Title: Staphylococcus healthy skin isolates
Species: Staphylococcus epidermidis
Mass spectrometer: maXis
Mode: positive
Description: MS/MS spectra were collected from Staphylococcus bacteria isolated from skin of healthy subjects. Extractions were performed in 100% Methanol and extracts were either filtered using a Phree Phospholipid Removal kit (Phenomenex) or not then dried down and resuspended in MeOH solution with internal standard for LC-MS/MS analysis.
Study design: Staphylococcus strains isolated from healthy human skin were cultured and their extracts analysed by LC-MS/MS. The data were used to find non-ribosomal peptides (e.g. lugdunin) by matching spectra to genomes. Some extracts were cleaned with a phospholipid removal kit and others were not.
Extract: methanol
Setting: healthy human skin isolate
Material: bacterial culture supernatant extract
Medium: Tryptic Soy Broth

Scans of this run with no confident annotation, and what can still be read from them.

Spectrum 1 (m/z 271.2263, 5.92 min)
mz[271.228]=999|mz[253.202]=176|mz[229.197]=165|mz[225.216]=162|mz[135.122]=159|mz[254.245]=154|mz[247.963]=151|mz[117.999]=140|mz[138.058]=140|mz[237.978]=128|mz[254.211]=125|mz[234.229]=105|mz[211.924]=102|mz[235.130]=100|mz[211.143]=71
Tentative composition C16H31O3+. This scan alone may not settle the call. Much of the strong signal is not assigned to this ion.

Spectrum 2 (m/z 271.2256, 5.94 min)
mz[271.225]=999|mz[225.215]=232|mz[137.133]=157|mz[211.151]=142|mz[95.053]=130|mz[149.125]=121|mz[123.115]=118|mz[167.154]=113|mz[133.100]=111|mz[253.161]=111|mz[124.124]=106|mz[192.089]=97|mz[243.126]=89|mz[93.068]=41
Tentative composition C16H31O3+. This scan alone may not settle the call.

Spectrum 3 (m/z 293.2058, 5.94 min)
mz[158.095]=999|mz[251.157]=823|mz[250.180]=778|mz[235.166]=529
Losses from the precursor: C3H6 to 251.157. Tentative composition C16H30NaO3+. Another ion of the same compound would help confirm this.

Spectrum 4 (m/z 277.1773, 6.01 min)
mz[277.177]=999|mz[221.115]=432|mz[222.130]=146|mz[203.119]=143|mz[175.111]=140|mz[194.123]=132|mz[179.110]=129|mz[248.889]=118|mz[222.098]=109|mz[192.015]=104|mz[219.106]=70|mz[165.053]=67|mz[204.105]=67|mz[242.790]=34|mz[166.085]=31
Losses from the precursor: C4H8 to 221.115. The ion is C17H25O3+. This scan alone may not settle the call.

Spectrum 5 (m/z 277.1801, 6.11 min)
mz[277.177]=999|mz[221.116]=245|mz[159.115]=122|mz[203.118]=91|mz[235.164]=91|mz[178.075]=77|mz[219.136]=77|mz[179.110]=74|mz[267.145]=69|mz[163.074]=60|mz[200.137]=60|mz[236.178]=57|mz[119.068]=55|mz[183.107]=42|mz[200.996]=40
Losses from the precursor: C4H8 to 221.116. The ion is C17H25O3+. This scan alone may not settle the call.

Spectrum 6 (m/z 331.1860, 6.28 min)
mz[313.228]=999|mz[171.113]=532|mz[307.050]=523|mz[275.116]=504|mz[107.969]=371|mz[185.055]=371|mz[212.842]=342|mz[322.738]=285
Tentative composition C20H27O4+. This scan alone may not settle the call.

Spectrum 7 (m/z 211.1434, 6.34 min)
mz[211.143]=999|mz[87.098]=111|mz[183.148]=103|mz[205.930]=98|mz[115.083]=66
Losses from the precursor: CO to 183.148. Tentative composition C11H19N2O2+.

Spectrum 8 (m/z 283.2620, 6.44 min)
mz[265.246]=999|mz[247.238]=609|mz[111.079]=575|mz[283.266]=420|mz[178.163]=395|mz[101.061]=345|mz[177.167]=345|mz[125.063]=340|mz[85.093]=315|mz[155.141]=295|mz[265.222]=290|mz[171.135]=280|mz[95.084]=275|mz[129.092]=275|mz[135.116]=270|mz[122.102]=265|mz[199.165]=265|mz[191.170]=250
Tentative composition C18H35O2+. Much of the strong signal is not assigned to this ion.

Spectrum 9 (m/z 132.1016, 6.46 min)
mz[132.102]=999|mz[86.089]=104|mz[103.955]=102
The ion is C6H14NO2+. This scan alone may not settle the call.

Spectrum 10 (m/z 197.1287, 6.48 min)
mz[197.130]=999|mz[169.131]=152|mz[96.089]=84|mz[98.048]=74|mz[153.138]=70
Losses from the precursor: CO2 to 153.138. The ion is C10H17N2O2+. This scan alone may not settle the call.

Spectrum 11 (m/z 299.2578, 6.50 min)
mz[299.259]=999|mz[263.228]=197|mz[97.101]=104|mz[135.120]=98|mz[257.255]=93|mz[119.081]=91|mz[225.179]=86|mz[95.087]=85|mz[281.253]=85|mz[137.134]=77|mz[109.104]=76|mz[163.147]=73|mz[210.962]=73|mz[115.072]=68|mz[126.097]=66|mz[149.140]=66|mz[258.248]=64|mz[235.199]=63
Tentative composition C18H35O3+.

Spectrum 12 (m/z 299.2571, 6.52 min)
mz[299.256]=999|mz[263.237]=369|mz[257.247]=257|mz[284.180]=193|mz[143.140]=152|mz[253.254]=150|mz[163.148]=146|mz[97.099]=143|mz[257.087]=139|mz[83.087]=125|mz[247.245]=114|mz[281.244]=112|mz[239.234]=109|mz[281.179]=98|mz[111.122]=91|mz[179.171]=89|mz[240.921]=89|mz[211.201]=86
Losses from the precursor: 2 H2O to 263.237, C2H2O to 257.247, CH2O2 to 253.254. Ion C18H35O3+, likely [M+H]+ of C18H34O3; structure open. Class: Fatty Acyls. (p = 0.89).
Possible structures (probability): FA 18:1+1O, CCCCCCCCC1OC1CCCCCCCC(=O)O as [M+H]+: 39%; 9,10-Dihydroxystearic acid, CCCCCCCCC(O)C(O)CCCCCCCC(=O)O as [M+H-H2O]+: 6%; 6-(5-octyloxolan-2-yl)hexanoic acid, CCCCCCCCC1CCC(CCCCCC(=O)O)O1 as [M+H]+: 3%; something else: 52%

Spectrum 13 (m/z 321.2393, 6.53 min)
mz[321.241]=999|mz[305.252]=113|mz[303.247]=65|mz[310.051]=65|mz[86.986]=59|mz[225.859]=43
The ion is C18H34NaO3+. Another ion of the same compound would help confirm this.

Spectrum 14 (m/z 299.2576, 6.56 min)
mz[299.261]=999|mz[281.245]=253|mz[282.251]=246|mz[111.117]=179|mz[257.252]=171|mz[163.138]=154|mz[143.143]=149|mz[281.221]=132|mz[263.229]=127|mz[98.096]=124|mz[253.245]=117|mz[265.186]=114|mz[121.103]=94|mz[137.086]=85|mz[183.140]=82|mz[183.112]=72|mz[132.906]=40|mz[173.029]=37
The ion is C18H35O3+. This scan alone may not settle the call.

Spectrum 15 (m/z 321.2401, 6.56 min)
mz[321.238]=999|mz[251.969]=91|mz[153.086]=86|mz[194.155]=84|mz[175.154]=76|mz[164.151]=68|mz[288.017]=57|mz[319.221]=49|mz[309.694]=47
The ion is C18H34NaO3+. Another ion of the same compound would help confirm this.
